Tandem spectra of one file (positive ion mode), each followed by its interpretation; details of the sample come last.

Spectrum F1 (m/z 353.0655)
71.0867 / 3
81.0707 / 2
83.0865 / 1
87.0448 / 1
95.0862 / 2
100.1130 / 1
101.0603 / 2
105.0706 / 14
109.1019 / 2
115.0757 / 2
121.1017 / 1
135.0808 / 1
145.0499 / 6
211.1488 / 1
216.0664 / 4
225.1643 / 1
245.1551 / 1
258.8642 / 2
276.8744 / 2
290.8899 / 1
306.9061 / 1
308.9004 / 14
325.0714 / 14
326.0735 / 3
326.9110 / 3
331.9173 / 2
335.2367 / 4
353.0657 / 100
Losses from the precursor: CO to 325.0714. Fragments with one fitting formula: 135.0808 C9H11O+, 121.1017 C9H13+, 115.0757 C6H11O2+, 109.1019 C8H13+, 105.0706 C8H9+, 101.0603 C5H9O2+, 100.1130 C6H14N+, 95.0862 C7H11+, 87.0448 C4H7O2+, 83.0865 C6H11+, 81.0707 C6H9+. Elutes at 777 s.

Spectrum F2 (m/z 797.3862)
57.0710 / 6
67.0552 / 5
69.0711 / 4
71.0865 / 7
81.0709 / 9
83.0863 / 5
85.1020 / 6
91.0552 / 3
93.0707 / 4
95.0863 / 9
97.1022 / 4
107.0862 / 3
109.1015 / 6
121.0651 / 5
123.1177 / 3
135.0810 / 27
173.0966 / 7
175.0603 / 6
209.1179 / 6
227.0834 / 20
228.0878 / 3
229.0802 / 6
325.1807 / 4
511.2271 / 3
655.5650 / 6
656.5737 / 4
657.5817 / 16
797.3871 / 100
Fragments with one fitting formula: 135.0810 C9H11O+, 123.1177 C9H15+, 121.0651 C8H9O+, 109.1015 C8H13+, 107.0862 C8H11+, 97.1022 C7H13+, 95.0863 C7H11+, 93.0707 C7H9+, 91.0552 C7H7+, 85.1020 C6H13+, 83.0863 C6H11+, 81.0709 C6H9+. Elutes at 778 s.

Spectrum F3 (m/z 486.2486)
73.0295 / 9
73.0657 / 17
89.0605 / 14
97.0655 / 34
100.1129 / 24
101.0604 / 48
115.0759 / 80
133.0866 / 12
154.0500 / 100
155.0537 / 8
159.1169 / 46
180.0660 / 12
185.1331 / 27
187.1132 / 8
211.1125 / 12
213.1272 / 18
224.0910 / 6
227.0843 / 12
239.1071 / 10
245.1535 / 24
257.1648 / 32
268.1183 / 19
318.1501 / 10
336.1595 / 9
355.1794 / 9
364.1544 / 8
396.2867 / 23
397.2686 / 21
Likely formula C27H35NO7 ([M+H]+, ion C27H36NO7+). Elutes at 778 s.
Assigned peaks: m/z 73.0295 C3H5O2+; m/z 73.0657 C4H9O+; m/z 97.0655 C6H9O+; m/z 100.1129 C6H14N+; m/z 101.0604 C5H9O2+; m/z 115.0759 C6H11O2+; m/z 154.0500 C7H8NO3+; m/z 159.1169 C12H15+; m/z 180.0660 C9H10NO3+; m/z 185.1331 C14H17+; m/z 187.1132 C13H15O+; m/z 211.1125 C15H15O+; m/z 213.1272 C15H17O+; m/z 239.1071 C16H15O2+; m/z 245.1535 C16H21O2+; m/z 268.1183 C13H18NO5+; m/z 336.1595 C21H22NO3+ (loss of C6H14O4)

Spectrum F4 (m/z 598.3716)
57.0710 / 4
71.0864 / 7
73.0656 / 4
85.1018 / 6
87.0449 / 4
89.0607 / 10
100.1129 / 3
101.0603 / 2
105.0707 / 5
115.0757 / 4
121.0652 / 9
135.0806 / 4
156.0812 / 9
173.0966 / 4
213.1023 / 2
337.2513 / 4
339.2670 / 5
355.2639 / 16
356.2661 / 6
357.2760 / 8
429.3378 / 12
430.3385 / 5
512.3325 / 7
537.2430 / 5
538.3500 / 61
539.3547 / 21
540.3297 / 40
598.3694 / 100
Fragments with one fitting formula: 156.0812 C11H10N+, 121.0652 C8H9O+, 115.0757 C6H11O2+, 105.0707 C8H9+, 89.0607 C4H9O2+, 87.0449 C4H7O2+, 85.1018 C6H13+, 73.0656 C4H9O+, 71.0864 C5H11+. Commonly read as 89.0607 (polyethylene glycol unit), though other structures fit. Elutes at 778 s.

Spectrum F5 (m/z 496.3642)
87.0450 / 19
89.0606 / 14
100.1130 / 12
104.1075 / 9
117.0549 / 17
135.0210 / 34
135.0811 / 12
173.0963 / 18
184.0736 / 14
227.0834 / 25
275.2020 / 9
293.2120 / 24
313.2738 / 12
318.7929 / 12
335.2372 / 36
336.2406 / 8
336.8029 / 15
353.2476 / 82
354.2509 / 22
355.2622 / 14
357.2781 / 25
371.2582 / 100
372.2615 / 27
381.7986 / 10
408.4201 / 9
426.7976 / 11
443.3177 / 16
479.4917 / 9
Ion formula probably C28H50NO6+. Another ion of the same compound would help confirm this. Much of the strong signal is not assigned to this ion. Elutes at 778 s.

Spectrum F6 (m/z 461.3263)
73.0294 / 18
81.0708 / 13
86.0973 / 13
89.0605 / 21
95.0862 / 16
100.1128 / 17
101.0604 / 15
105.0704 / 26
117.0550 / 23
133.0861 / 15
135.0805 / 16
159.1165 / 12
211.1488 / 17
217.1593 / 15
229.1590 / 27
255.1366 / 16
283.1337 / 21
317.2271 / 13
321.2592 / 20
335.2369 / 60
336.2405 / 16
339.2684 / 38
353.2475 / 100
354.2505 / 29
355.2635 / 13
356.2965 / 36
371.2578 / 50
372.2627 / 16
Fragments with one fitting formula: 159.1165 C12H15+, 117.0550 C5H9O3+, 105.0704 C8H9+, 101.0604 C5H9O2+, 100.1128 C6H14N+, 95.0862 C7H11+, 89.0605 C4H9O2+, 86.0973 C5H12N+, 81.0708 C6H9+. Commonly read as 89.0605 (polyethylene glycol unit), though other structures fit. Elutes at 778 s.

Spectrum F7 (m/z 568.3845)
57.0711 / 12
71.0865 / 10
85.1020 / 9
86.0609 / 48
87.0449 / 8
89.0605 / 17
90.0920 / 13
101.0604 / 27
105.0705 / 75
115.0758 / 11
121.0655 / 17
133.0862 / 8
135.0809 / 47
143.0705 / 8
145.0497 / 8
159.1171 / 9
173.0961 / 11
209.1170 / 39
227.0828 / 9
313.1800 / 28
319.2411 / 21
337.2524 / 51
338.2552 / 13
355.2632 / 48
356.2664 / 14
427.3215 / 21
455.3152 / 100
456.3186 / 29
Ion formula probably C31H54NO8+. This scan alone may not settle the call. Elutes at 779 s.
Assigned peaks: m/z 71.0865 C5H11+; m/z 85.1020 C6H13+; m/z 87.0449 C4H7O2+; m/z 101.0604 C5H9O2+; m/z 105.0705 C8H9+; m/z 115.0758 C6H11O2+; m/z 121.0655 C8H9O+; m/z 135.0809 C9H11O+; m/z 143.0705 C7H11O3+; m/z 145.0497 C6H9O4+; m/z 159.1171 C12H15+; m/z 173.0961 C12H13O+; m/z 209.1170 C12H17O3+; m/z 427.3215 C28H43O3+ (loss of C3H11NO5); m/z 455.3152 C29H43O4+ (loss of C2H11NO4)

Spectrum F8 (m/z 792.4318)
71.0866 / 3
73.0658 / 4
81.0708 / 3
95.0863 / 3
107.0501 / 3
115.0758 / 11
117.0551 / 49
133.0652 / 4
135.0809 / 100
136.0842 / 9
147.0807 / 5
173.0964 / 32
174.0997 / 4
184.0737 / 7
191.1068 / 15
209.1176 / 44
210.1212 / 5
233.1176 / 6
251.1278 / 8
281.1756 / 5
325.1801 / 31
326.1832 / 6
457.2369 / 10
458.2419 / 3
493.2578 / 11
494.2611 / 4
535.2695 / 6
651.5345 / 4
Fragments with one fitting formula: 135.0809 C9H11O+, 117.0551 C5H9O3+, 115.0758 C6H11O2+. Elutes at 779 s.

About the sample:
Source: Fusarium fujikuroi
MS platform: Q Exactive
Medium: low-nitrogen ICI medium (6 mM NH4NO3)
Treatment: conditioned medium of R. solanacearum GMI1000 (ralsolamycin producer)
Material: culture extract
Title: Fusarium
Repository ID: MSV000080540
